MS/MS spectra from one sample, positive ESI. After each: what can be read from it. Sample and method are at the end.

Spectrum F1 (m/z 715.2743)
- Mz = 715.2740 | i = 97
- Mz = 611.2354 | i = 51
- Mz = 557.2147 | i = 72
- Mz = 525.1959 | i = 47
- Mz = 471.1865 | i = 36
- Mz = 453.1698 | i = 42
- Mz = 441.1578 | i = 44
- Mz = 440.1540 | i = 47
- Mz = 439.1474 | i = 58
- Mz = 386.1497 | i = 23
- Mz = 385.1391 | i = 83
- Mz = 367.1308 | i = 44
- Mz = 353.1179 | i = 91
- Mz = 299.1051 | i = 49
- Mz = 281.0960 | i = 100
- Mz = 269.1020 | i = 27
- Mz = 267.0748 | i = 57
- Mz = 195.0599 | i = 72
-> Formula candidates: C28H47N2O19+ (score 0.10, explains 100%). tR 2.0 min.

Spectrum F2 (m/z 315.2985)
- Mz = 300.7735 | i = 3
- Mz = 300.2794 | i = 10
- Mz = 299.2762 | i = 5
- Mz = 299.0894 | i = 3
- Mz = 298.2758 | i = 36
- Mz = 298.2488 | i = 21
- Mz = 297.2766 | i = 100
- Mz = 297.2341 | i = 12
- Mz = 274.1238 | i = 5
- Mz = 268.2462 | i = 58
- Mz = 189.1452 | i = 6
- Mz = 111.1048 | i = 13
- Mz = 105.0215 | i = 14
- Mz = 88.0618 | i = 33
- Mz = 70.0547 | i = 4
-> The ion is C18H39N2O2+. A better scan would help confirm this. Much of the strong signal is not assigned to this ion. tR 2.0 min.

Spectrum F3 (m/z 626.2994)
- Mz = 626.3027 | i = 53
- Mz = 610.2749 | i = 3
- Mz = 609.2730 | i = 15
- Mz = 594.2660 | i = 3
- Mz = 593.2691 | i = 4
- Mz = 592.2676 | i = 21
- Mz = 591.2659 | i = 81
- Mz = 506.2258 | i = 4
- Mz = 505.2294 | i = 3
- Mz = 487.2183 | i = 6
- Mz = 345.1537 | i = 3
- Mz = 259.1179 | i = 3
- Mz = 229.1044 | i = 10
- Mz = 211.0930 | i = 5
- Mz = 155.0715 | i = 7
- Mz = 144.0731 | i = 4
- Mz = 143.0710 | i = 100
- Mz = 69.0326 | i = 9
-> C27H48NO15+; most likely C27H44O15 as [M+NH4]+. No structure assigned. A better scan would help confirm this. tR 1.7 min.
Peak formulas, by exact mass: 69.0326: C4H5O+ | 143.0710: C7H11O3+ | 229.1044: C11H17O5+ | 591.2659: C27H43O14+ (loss of H2O + NH3) | 609.2730: C27H45O15+ (loss of NH3) | 626.3027: C27H48NO15+ precursor

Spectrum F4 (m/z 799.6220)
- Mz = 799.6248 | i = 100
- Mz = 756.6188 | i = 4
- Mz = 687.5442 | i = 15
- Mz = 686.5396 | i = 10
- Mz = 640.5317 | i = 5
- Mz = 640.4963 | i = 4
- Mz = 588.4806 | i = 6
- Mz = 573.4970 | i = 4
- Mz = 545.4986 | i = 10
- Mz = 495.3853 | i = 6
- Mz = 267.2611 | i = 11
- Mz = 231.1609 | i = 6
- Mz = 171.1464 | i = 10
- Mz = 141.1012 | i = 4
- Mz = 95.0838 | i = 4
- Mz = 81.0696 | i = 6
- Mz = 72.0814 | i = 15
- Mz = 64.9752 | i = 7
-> Losses from the precursor: HNCO to 756.6188. Fragments with one fitting formula: 72.0814 C4H10N+. tR 3.7 min.

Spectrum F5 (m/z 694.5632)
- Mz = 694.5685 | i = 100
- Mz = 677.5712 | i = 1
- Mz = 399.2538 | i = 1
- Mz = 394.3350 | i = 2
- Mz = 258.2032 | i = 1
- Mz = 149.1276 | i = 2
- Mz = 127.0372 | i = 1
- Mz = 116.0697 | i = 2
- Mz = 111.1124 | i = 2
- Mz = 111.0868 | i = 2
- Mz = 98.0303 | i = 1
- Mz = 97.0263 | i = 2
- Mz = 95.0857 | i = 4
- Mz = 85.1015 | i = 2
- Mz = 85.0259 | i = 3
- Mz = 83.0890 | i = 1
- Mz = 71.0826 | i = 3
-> Fragments with one fitting formula: 116.0697 C5H10NO2+, 95.0857 C7H11+, 85.1015 C6H13+. tR 3.0 min.

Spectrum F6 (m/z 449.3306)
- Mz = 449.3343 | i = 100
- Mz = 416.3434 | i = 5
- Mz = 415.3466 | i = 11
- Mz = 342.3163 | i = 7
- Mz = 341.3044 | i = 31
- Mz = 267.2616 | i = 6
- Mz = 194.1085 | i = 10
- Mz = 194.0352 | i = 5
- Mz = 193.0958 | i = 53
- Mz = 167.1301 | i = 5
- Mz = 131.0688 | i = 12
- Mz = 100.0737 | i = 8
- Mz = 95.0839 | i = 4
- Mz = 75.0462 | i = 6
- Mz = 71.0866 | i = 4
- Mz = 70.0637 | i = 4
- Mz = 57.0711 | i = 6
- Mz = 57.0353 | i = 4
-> Fragments with one fitting formula: 71.0866 C5H11+, 70.0637 C4H8N+, 57.0711 C4H9+. tR 2.9 min.

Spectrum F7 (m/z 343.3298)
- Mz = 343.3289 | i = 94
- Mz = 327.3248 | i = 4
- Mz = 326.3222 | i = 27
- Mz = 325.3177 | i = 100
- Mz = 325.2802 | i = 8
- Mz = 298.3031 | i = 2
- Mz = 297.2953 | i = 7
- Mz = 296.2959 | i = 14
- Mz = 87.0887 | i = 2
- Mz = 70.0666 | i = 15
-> Best ion formula, uncertain: C20H43N2O2+. This ion alone may not settle the call. tR 2.3 min.
Peak formulas, by exact mass: 296.2959: C19H38NO+ (loss of CH5NO) | 325.3177: C20H41N2O+ (loss of H2O) | 343.3289: C20H43N2O2+ precursor

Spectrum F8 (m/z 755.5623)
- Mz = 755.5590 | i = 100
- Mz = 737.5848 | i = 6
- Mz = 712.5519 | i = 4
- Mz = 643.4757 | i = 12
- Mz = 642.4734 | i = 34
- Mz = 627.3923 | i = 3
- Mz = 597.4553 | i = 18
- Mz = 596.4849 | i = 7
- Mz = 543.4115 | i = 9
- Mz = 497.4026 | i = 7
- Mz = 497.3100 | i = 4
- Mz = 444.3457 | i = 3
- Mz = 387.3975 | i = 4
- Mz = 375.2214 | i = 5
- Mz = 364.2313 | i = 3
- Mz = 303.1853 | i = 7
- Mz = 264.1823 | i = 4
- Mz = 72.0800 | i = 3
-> Losses from the precursor: HNCO to 712.5519. Fragments with one fitting formula: 72.0800 C4H10N+. tR 3.3 min.

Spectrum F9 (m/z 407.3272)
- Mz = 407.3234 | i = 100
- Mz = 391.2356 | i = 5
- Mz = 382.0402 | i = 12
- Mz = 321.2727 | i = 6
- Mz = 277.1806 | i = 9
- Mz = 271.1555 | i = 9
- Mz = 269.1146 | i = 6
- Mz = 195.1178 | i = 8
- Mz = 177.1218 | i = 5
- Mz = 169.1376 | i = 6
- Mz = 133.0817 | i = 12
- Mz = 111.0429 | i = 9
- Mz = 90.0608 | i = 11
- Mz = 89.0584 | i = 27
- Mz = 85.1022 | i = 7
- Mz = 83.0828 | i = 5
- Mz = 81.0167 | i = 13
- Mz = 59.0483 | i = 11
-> Fragments with one fitting formula: 89.0584 C4H9O2+, 85.1022 C6H13+, 59.0483 C3H7O+. Commonly read as 89.0584 (polyethylene glycol unit), though other structures fit. tR 2.6 min.

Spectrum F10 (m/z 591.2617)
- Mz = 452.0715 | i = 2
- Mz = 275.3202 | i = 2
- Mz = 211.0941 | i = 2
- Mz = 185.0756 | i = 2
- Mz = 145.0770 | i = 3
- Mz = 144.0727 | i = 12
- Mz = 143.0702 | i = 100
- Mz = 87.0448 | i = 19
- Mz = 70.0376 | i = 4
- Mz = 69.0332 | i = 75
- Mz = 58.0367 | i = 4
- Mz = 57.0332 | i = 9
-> Best ion formula, uncertain: C27H43O14+. tR 1.7 min.
Peak formulas, by exact mass: 57.0332: C3H5O+ | 69.0332: C4H5O+ | 87.0448: C4H7O2+ | 143.0702: C7H11O3+

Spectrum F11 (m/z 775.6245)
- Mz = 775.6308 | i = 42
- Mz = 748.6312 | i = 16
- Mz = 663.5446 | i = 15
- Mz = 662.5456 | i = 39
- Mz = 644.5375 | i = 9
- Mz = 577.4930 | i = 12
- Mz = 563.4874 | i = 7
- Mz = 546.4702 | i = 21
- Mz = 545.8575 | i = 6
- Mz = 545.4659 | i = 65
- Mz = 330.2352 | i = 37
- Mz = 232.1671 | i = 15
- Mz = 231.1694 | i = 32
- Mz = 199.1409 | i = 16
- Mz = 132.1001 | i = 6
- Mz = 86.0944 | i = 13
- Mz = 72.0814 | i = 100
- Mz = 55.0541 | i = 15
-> Fragments with one fitting formula: 72.0814 C4H10N+, 55.0541 C4H7+. tR 3.5 min.

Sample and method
Source: Antarctic bacteria
MS platform: Agilent QTOF
Study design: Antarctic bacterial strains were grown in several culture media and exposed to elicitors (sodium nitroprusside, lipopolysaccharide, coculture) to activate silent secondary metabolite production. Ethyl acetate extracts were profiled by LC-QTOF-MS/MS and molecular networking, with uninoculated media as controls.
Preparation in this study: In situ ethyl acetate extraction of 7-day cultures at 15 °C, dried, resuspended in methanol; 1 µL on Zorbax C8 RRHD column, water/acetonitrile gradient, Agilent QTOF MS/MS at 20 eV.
Sample metadata: treatment: sodium nitroprusside (SNP); medium: CGA
Dataset: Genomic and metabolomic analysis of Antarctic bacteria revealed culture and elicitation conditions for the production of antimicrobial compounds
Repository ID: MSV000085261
